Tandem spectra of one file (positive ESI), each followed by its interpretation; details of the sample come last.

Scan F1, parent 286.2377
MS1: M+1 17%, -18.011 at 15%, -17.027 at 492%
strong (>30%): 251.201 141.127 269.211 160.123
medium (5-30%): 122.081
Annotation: The ion is C16H32NO3+. Eluted at 23.6 min. Collision energy 25.

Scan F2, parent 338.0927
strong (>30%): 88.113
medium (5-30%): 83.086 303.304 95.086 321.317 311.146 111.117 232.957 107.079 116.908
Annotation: Fragments with one fitting formula: 95.086 C7H11+, 88.113 C5H14N+, 83.086 C6H11+. The spectrum may be mixed. Eluted at 23.6 min. Collision energy 25.

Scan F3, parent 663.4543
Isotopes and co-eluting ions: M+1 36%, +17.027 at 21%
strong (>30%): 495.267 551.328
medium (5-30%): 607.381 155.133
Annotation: [M+H]+ of C42H63O4P; best candidate, uncertain: Tris(2,4-di-tert-butylphenyl)phosphate, CC(C)(C)c1ccc(OP(=O)(Oc2ccc(C(C)(C)C)cc2C(C)(C)C)Oc2ccc(C(C)(C)C)cc2C(C)(C)C)c(C(C)(C)C)c1. Eluted at 23.6 min. Collision energy 25.

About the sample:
Organism or sample type: Homo sapiens
Mass spectrometer: Thermo Q Exactive Orbitrap
Genotype: STBD1 knockdown (shSTBD1)
Medium: DMEM with 10% fetal bovine serum
Material: renal cancer cells
Method: positive ion mode
Extract: methanol-chloroform lipid extraction
Strain: RCC4
Project: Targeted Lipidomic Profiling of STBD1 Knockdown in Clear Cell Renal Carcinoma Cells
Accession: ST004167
